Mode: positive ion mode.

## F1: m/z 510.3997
[142.0266, 88]; [255.2325, 999] [C16H31O2+]; [256.2357, 175]; [369.3521, 47]
[493.3727, 143] [C26H53O8+]; [494.3757, 39]; [510.4008, 93] [precursor]
Tentatively CCCCCCCCCCCCCC(=O)OCCOCCOCCOCCOCCOCCO or a related isomer (C26H52O8, [M+NH4]+). Class: Fatty Acyls. Estimated probability 0.60. Eluted at 6.9 min.
Ranked candidates for C26H52O8 [M+NH4]+: CCCCCCCCCCCCCC(=O)OCCOCCOCCOCCOCCOCCO, p=0.60; other, p=0.40

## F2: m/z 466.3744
[255.2328, 999] [C16H31O2+]; [256.2361, 183]; [449.3477, 135] [C24H49O7+]; [466.3730, 31] [precursor]
Tentatively CCCCCCCCCCCCCC(=O)OCCOCCOCCOCCOCCO or a related isomer (C24H48O7, [M+NH4]+). Class: Fatty Acyls. Estimated probability 0.67. Eluted at 7.0 min.
Ranked candidates for C24H48O7 [M+NH4]+: CCCCCCCCCCCCCC(=O)OCCOCCOCCOCCOCCO, p=0.67; other, p=0.33

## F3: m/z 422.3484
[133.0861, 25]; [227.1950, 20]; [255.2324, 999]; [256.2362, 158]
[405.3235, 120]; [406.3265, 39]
The ion is C22H48NO6+. Much of the strong signal is not assigned to this ion. Eluted at 7.0 min.

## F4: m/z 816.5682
[117.0905, 21]; [157.1208, 22]; [171.1385, 999] [C10H19O2+]; [172.1417, 111]
[757.4380, 23]; [816.5672, 628] [precursor]
Tentatively CCCCCCCC(=O)OCCOCCOCCOCCOCCOCCOCCOCCOCCOCCOCCOCCOC(=O)CCCCCCC or a related isomer (C40H78O15, [M+NH4]+). This scan alone may not settle the call. Estimated probability 0.52. Eluted at 7.0 min.
Ranked candidates for C40H78O15 [M+NH4]+: CCCCCCCC(=O)OCCOCCOCCOCCOCCOCCOCCOCCOCCOCCOCCOCCOC(=O)CCCCCCC, p=0.39; CCCCCCCCCC(=O)OCCOCCOCCOCCOCCOCCOCCOCCOCCOCCOCCOCCOC(=O)CCCCC, p=0.10; CCCCC(CC)C(=O)OCCOCCOCCOCCOCCOCCOCCOCCOCCOCCOCCOCCOC(=O)C(CC)CCCC, p=0.10; CCCCCCCC(=O)OCCOCCOCCOCCOCCOCCOCCOCCOCCOCCOCCOCCOC(=O)C(CC)CCCC, p=0.08; other, p=0.33

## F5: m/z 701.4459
[89.0602, 15] [C4H9O2+]; [99.0438, 14] [C5H7O2+]; [121.0661, 13]; [127.0761, 13] [C7H11O2+]
[133.0858, 32] [C6H13O3+]; [159.1219, 18]; [161.1323, 17] [C12H17+]; [169.1176, 17]
[171.1413, 16]; [176.0658, 12]; [185.1553, 17]; [199.1327, 159] [C11H19O3+]
[215.1290, 75] [C11H19O4+]; [216.1352, 46]; [227.1997, 88] [C14H27O2+]; [228.2067, 17]
[230.1177, 14]; [255.2323, 54] [C16H31O2+]; [265.1650, 14] [C12H25O6+]; [280.1767, 14]
[375.1990, 17] [C16H32NaO8+]; [385.3091, 14]; [401.3235, 13]; [443.3352, 13]
[447.2251, 15] [C21H35O10+]; [513.3375, 20]; [523.3057, 18]; [547.3075, 56] [C25H48NaO11+]
[563.3030, 20] [C25H48NaO12+]; [564.3005, 14]; [585.3652, 20] [C29H54NaO10+]; [697.4836, 18]
[698.4104, 18]; [698.5007, 21]; [699.4422, 17]; [701.4443, 999] [precursor]
Likely formula C35H66O12 ([M+Na]+, ion C35H66NaO12+). This ion alone may not settle the call. Estimated probability 0.73. Eluted at 7.0 min.

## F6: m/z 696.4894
[87.0443, 71] [C4H7O2+]; [89.0616, 37]; [95.0874, 26]; [109.0979, 31]
[133.0856, 78] [C6H13O3+]; [141.0925, 26]; [146.1063, 23]; [177.1078, 44]
[178.1133, 25]; [197.1238, 34]; [199.1343, 161] [C11H19O3+]; [200.1310, 22]
[215.1282, 630] [C11H19O4+]; [216.1344, 95]; [219.1242, 22]; [227.2013, 999] [C14H27O2+]
[228.2037, 129]; [241.1465, 24]; [259.1545, 82] [C13H23O5+]; [283.1847, 21]
[303.1779, 86]; [325.2686, 30]; [397.2431, 23]; [479.2854, 47] [C23H43O10+]
[513.3499, 35]; [515.3304, 49]; [575.3600, 42]; [576.3613, 62]
[635.3734, 34]; [636.3856, 23]; [675.9555, 23]; [679.4716, 24]
[693.4178, 56]; [693.4677, 78]; [694.4169, 63]; [696.4901, 490] [precursor]
Likely formula C35H66O12 ([M+NH4]+, ion C35H70NO12+). Estimated probability 0.77. Eluted at 7.0 min.
Ranked candidates for C35H66O12 [M+NH4]+: CCCCCCCCCCCC(=O)OCCOCCOCCOCCOCCOCCOCCOC(=O)CCCCCCCC(=O)O (in silico), p=0.16; other, p=0.84

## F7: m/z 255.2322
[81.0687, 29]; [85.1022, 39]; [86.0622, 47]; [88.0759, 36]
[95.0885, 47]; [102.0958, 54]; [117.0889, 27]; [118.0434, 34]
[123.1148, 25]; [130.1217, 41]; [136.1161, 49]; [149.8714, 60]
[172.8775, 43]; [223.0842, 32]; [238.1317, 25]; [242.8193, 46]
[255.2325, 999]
Best ion formula, uncertain: C16H31O2+. This scan alone may not settle the call. Eluted at 7.0 min.

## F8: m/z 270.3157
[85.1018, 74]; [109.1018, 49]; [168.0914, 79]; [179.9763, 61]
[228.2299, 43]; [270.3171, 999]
The ion is C18H40N+. Eluted at 7.0 min.

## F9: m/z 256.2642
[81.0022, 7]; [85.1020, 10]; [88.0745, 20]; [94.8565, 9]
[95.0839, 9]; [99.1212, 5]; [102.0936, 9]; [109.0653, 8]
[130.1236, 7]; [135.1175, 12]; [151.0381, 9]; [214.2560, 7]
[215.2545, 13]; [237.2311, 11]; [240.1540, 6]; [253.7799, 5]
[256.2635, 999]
The ion is C16H34NO+. This scan alone may not settle the call. Eluted at 7.0 min.

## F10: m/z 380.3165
[83.0508, 26]; [93.0598, 32]; [95.0861, 34]; [100.0745, 74]
[111.0783, 29]; [111.1202, 26]; [115.0812, 35]; [118.0864, 999] [C5H12NO2+]
[119.0920, 40]; [121.1007, 35]; [127.1575, 59]; [131.0863, 26]
[148.9358, 22]; [153.1241, 25]; [161.1437, 68]; [189.1694, 28]
[227.2075, 54]; [245.2334, 39]; [246.2329, 26]; [255.2347, 218]
[256.1913, 26]; [256.2335, 61]; [259.2359, 33]; [263.2402, 73]
[264.2502, 42]; [291.0616, 32]; [334.3119, 38]; [336.4108, 42]
[341.7302, 37]; [346.2508, 31]; [362.3043, 52] [C23H40NO2+]; [363.3096, 68]
[371.2109, 26]; [378.3227, 40]; [378.3566, 51]; [380.3184, 314] [precursor]
A weak lead: FA 18:2 amide of valine, C23H41NO3, [M+H]+. Estimated probability 0.65. Eluted at 7.1 min.

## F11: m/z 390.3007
[89.0576, 43]; [95.0884, 72]; [102.0654, 38]; [113.1280, 65]
[120.0795, 539]; [121.0825, 35]; [121.0993, 45]; [135.1118, 37]
[137.1361, 43]; [149.0266, 52]; [149.0584, 85]; [155.0615, 53]
[166.0869, 999] [C9H12NO2+]; [167.0875, 87]; [171.0135, 52]; [177.1119, 33]
[188.1582, 58]; [197.1368, 42]; [209.2003, 83]; [217.1179, 30]
[226.0433, 42]; [255.2212, 48]; [289.2642, 52]; [298.2119, 53]
[347.2021, 30]; [347.2477, 32]; [360.3364, 35]; [371.1537, 43]
[388.1931, 40]; [388.3999, 28]; [390.3055, 166] [precursor]
Likely Phe-C15:0, CCCCCCCCCCCCCCC(=O)NC(Cc1ccccc1)C(=O)O or a close isomer (C24H39NO3, [M+H]+). Class: Carboxylic acids and derivatives. This scan alone may not settle the call. Estimated probability 0.71. Eluted at 7.1 min.
Ranked candidates for C24H39NO3 [M+H]+: Phe-C15:0, CCCCCCCCCCCCCCC(=O)NC(Cc1ccccc1)C(=O)O, p=0.19; methyl 3-phenyl-2-(tetradecanoylamino)propanoate, CCCCCCCCCCCCCC(=O)NC(Cc1ccccc1)C(=O)OC, p=0.03; other, p=0.78

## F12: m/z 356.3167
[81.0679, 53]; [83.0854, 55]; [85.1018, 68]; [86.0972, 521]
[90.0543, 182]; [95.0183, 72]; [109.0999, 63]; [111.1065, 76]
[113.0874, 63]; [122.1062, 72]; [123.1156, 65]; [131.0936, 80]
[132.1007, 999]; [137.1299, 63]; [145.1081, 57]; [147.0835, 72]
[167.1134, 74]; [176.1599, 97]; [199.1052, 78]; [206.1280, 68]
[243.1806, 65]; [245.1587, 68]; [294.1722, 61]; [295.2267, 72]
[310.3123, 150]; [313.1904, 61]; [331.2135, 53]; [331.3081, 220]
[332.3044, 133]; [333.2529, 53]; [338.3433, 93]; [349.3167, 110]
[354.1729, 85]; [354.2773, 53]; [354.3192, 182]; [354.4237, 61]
Likely formula C21H41NO3 ([M+H]+, ion C21H42NO3+). Eluted at 7.2 min.

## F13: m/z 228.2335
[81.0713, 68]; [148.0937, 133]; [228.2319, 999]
Best ion formula, uncertain: C14H30NO+. This scan alone may not settle the call. Eluted at 7.2 min.

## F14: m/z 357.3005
[81.0683, 137]; [86.0999, 40]; [95.0858, 92] [C7H11+]; [96.0887, 70]
[97.1023, 52] [C7H13+]; [109.1010, 139] [C8H13+]; [110.1043, 85]; [121.1012, 211] [C9H13+]
[123.1144, 67]; [127.1223, 61]; [132.1025, 215]; [133.1039, 83]
[135.1142, 91]; [137.1332, 62] [C10H17+]; [149.1330, 118] [C11H17+]; [152.1501, 38]
[153.1204, 38]; [156.0732, 38]; [163.1502, 89]; [165.1674, 62]
[166.1669, 59]; [175.0764, 42]; [181.1598, 47] [C12H21O+]; [199.1440, 39]
[247.2408, 188]; [248.2347, 43]; [264.2457, 47]; [265.2532, 999] [C18H33O+]
[266.2088, 38]; [266.2606, 152]; [283.2577, 54]; [311.3248, 49]
[327.8799, 58]; [339.2869, 479]; [340.2970, 97]; [341.2056, 40]
A weak lead: MG 18:1, C21H40O4, [M+H]+. Estimated probability 0.58. Eluted at 7.2 min.

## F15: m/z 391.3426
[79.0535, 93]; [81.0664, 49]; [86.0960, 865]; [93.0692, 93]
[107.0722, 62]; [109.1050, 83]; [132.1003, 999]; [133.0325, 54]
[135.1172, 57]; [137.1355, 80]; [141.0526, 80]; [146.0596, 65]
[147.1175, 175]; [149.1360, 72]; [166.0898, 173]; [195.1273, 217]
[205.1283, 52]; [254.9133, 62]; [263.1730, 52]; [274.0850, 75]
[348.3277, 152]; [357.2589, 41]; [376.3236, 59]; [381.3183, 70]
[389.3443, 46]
Small ions: 147.1175 C11H15+, 135.1172 C10H15+, 93.0692 C7H9+, 86.0960 C5H12N+, 79.0535 C6H7+. Often a marker: 86.0960 (leucine or isoleucine immonium); isomers are possible. No formula scored well. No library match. Eluted at 7.3 min.

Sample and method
Source: Homo sapiens
Mass spectrometer: maXis impact HD
Preparation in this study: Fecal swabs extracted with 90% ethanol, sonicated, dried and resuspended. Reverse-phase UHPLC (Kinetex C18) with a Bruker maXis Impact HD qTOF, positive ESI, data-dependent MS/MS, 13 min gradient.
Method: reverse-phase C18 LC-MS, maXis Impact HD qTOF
Extract: 90% ethanol-water
Material: stool (fecal swab)
Study: American Gut Phase 1 - Metabolomics
